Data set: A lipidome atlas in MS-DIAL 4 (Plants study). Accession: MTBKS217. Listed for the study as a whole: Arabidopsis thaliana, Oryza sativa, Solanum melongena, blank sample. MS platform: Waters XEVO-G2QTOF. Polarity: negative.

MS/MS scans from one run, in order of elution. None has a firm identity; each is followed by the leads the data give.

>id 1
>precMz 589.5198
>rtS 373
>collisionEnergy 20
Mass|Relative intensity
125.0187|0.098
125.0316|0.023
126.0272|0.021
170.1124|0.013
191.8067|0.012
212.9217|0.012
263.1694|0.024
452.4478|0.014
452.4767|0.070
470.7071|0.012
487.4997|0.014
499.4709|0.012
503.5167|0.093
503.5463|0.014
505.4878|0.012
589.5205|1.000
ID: Tentative composition C38H69O4-.

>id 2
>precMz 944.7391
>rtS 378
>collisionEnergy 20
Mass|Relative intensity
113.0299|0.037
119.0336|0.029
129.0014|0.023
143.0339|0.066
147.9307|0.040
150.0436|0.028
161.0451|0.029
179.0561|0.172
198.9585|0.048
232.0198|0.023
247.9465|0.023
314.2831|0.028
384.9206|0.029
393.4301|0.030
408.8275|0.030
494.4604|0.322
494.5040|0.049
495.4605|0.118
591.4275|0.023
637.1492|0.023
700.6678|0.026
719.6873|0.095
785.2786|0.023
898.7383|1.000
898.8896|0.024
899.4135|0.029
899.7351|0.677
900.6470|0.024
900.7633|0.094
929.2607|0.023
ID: Tentative composition C53H102NO12-. A better scan would help confirm this. (p = 0.78).
Peak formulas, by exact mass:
- m/z 898.7383 C52H100NO10- loss of CH2O2
- m/z 495.4605 C35H59O-
- m/z 494.4604 C31H60NO3-
- m/z 179.0561 C6H11O6-

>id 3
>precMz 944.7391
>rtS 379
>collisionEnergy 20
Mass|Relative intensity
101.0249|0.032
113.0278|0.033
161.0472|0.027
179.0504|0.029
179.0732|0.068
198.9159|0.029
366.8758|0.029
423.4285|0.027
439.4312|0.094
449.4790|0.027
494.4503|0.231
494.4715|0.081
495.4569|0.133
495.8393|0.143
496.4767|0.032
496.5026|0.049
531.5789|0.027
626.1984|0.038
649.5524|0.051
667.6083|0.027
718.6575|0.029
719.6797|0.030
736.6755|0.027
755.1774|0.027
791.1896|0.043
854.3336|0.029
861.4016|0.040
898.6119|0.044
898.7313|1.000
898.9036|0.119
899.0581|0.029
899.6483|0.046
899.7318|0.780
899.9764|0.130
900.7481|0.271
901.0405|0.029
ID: Tentative composition C53H102NO12-. (p = 0.80).
Peak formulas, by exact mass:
- m/z 900.7481 C52H102NO10- loss of CO2
- m/z 898.7313 C52H100NO10- loss of CH2O2
- m/z 495.4569 C35H59O-
- m/z 494.4715 C35H60N-
- m/z 494.4503 C35H58O-•
- m/z 439.4312 C32H55-

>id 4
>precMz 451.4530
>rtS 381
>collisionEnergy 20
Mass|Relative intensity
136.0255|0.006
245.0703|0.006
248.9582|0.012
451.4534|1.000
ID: Tentative composition C30H59O2-.

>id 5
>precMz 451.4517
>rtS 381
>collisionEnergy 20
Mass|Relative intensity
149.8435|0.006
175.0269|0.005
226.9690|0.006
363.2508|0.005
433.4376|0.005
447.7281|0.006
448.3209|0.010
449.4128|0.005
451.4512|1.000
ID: Tentative composition C30H59O2-.

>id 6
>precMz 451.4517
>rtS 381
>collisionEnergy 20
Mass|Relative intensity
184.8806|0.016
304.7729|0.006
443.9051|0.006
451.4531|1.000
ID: Tentative composition C30H59O2-. A better scan would help confirm this.

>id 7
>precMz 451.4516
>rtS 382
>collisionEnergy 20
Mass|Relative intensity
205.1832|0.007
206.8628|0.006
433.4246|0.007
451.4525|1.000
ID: Tentative composition C30H59O2-. A better scan would help confirm this.

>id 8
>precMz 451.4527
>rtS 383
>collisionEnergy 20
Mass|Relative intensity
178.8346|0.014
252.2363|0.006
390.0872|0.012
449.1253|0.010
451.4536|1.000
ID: Tentative composition C30H59O2-.

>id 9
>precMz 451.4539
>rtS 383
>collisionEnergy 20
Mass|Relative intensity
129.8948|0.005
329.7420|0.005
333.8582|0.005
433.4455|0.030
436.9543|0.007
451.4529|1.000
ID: Tentative composition C30H59O2-. A better scan would help confirm this.

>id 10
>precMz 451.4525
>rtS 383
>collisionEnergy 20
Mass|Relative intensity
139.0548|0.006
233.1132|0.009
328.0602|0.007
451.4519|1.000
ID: Tentative composition C30H59O2-. A better scan would help confirm this.

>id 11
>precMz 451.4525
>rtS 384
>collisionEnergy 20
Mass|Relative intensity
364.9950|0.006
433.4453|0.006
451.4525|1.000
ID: Tentative composition C30H59O2-. A better scan would help confirm this.

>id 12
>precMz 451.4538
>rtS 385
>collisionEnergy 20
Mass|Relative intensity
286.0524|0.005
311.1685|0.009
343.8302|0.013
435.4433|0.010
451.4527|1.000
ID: Tentative composition C30H59O2-. A better scan would help confirm this.

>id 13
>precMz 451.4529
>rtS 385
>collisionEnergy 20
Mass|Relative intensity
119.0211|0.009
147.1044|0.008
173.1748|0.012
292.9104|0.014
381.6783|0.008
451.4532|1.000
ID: Tentative composition C30H59O2-. A better scan would help confirm this.

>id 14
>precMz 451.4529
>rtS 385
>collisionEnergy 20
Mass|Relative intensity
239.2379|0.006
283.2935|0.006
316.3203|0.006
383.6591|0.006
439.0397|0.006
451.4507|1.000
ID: Tentative composition C30H59O2-.

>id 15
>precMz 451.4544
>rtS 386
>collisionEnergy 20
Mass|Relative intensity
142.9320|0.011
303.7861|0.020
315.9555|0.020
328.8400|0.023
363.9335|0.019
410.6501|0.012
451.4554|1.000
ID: Tentative composition C30H59O2-. A better scan would help confirm this.
